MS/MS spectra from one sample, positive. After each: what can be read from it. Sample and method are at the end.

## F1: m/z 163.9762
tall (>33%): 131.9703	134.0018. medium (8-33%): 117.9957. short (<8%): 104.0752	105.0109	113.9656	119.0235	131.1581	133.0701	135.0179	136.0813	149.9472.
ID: Reads as inorganic or metal-containing ion. This scan alone may not settle the call. Elutes at 17.2 min.

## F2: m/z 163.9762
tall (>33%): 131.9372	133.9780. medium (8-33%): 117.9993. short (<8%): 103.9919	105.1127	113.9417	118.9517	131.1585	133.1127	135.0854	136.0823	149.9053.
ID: Reads as inorganic or metal-containing ion. This scan alone may not settle the call. Elutes at 17.2 min.

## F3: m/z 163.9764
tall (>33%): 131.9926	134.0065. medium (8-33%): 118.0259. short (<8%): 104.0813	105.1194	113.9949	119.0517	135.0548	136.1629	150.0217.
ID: Reads as inorganic or metal-containing ion. This scan alone may not settle the call. Elutes at 17.2 min.

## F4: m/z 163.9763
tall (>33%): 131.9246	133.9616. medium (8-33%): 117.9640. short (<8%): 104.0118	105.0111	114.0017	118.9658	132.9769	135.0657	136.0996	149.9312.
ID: Reads as inorganic or metal-containing ion. This scan alone may not settle the call. Elutes at 17.2 min.

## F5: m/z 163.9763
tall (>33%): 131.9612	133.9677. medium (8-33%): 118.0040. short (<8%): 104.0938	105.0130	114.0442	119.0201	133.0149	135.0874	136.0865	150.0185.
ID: Reads as inorganic or metal-containing ion. This scan alone may not settle the call. Elutes at 17.2 min.

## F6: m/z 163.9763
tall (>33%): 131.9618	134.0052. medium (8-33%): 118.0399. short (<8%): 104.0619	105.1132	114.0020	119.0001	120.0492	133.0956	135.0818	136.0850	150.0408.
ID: Reads as iron adduct ion (FeC3H8O4+). This scan alone may not settle the call. Elutes at 17.2 min.

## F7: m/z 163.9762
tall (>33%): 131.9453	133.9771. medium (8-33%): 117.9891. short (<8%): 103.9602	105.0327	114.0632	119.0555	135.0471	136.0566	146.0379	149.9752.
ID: Reads as inorganic or metal-containing ion. This scan alone may not settle the call. Elutes at 17.3 min.

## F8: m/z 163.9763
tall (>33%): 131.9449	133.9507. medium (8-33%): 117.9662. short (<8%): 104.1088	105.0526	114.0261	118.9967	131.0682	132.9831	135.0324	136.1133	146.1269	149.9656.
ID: Reads as inorganic or metal-containing ion. This scan alone may not settle the call. Elutes at 17.3 min.

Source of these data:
Sample origin: Homo sapiens
Instrument: LTQ Orbitrap Velos (Thermo Scientific)
Material: maternal plasma
Dataset: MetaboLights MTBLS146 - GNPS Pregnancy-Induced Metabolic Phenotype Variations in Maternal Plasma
